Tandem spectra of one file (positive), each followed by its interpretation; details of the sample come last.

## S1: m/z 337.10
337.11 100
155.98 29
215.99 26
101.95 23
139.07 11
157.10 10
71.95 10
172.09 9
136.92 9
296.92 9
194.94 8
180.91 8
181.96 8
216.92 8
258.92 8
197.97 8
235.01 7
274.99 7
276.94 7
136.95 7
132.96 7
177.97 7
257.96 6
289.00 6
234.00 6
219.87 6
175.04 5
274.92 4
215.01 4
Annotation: Best ion formula, uncertain: C18H18NaO5+. Another ion of the same compound would help confirm this. Observed at 146 s.

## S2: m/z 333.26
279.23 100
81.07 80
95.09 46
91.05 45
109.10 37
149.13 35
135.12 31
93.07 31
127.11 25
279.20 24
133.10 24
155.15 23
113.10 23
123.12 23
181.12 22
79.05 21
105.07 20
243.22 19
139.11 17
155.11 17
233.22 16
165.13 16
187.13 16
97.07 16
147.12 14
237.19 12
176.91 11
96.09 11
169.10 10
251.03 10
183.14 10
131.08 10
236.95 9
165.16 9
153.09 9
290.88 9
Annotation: Best ion formula, uncertain: C18H37O5+. Estimated probability 0.63. Observed at 196 s.
Ranked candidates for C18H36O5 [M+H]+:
  Isophloionolic acid, O=C(O)CCCCCCCC(O)C(O)CCCCCCCCO (18%)
  9,10,13-trihydroxystearic acid, CCCCCC(O)CCC(O)C(O)CCCCCCCC(=O)O (4%)
  9,10,12-trihydroxyoctadecanoic acid, CCCCCCC(O)CC(O)C(O)CCCCCCCC(=O)O (3%)
  not listed (75%)

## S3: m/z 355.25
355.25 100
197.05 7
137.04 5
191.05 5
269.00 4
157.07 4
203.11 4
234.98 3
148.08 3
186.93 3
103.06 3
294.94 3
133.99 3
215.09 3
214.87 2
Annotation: Best ion formula, uncertain: C18H36NaO5+. Another ion of the same compound would help confirm this. Observed at 197 s.

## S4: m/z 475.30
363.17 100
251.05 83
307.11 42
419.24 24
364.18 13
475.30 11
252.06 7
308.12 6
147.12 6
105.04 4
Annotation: [M+H]+ of C28H43O4P; best candidate, uncertain: bis(2,4-ditert-butylphenyl) hydrogen phosphate, CC(C)(C)c1ccc(OP(=O)(O)Oc2ccc(C(C)(C)C)cc2C(C)(C)C)c(C(C)(C)C)c1. Likely class: Organic phosphoric acids and derivatives. Estimated probability 0.56. Observed at 289 s.
Ranked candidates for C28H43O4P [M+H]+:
  bis(2,4-ditert-butylphenyl) hydrogen phosphate, CC(C)(C)c1ccc(OP(=O)(O)Oc2ccc(C(C)(C)C)cc2C(C)(C)C)c(C(C)(C)C)c1 (56%)
  not listed (44%)

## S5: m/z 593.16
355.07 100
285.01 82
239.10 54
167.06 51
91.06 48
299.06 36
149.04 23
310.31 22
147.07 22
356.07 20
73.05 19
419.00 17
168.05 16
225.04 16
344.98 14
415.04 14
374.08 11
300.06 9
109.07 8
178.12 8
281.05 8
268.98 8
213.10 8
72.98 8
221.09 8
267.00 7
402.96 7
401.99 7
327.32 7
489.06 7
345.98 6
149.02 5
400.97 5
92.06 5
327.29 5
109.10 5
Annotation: Reads as siloxane background ion. Estimated probability 0.95. Observed at 304 s.

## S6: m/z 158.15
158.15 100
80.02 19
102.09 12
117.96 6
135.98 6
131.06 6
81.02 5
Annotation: Best ion formula, uncertain: C9H20NO+. This scan alone may not settle the call. Observed at 314 s.

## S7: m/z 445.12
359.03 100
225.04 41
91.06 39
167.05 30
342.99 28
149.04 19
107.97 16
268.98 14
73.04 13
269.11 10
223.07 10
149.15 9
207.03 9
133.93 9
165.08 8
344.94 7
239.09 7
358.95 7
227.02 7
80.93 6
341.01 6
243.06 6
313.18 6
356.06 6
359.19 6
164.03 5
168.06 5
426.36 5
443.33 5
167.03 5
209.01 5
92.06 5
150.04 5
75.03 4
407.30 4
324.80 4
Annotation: [M+K]+ of C20H26N2O5S; a weak lead is alacepril, CC(=O)SCC(C)C(=O)N1CCCC1C(=O)NC(Cc1ccccc1)C(=O)O or something close to it. Estimated probability 0.57. Observed at 322 s.
Ranked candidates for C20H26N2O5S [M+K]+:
  alacepril, CC(=O)SCC(C)C(=O)N1CCCC1C(=O)NC(Cc1ccccc1)C(=O)O (57%)
  not listed (43%)

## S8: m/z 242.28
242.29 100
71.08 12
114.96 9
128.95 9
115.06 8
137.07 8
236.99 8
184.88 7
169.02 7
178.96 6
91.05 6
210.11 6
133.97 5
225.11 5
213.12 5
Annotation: Best ion formula, uncertain: C16H36N+. This scan alone may not settle the call. Observed at 375 s.

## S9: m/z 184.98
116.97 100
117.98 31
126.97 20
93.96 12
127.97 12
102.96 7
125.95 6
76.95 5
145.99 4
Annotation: Reads as inorganic or metal-containing ion. Estimated probability 0.80. Observed at 396 s.

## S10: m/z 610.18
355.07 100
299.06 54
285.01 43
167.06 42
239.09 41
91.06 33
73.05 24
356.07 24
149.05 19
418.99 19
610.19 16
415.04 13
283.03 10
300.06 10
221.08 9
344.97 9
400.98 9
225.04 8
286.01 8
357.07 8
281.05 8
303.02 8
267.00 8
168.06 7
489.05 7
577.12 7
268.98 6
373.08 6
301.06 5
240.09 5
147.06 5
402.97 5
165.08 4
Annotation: Reads as siloxane background ion. Estimated probability 0.95. Observed at 402 s.

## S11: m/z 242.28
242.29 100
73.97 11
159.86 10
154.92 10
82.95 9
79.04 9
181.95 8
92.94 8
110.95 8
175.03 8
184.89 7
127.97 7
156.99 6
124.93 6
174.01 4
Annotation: Best ion formula, uncertain: C16H36N+. Observed at 427 s.

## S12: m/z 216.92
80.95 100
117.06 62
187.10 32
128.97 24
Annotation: Reads as inorganic or metal-containing ion. This scan alone may not settle the call. Estimated probability 0.74. Observed at 434 s.

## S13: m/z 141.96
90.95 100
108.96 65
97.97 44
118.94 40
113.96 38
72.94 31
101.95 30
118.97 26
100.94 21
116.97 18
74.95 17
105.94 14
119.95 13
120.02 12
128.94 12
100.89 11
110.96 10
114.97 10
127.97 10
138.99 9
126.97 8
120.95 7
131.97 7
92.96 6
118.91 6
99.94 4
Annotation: Reads as inorganic or metal-containing ion. Estimated probability 0.80. Observed at 471 s.

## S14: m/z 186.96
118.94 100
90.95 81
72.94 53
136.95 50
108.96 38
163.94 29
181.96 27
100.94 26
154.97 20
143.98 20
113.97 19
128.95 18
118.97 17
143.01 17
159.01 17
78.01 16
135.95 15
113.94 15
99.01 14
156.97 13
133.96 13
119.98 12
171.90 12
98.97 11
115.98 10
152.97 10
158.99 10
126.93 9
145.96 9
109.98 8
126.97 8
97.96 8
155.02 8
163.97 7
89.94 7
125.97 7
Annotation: Reads as inorganic or metal-containing ion. This scan alone may not settle the call. Estimated probability 0.78. Observed at 485 s.

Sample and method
Mass spectrometer: Maxis II HD Bruker q-TOF
Sample metadata: run type: blank
Title: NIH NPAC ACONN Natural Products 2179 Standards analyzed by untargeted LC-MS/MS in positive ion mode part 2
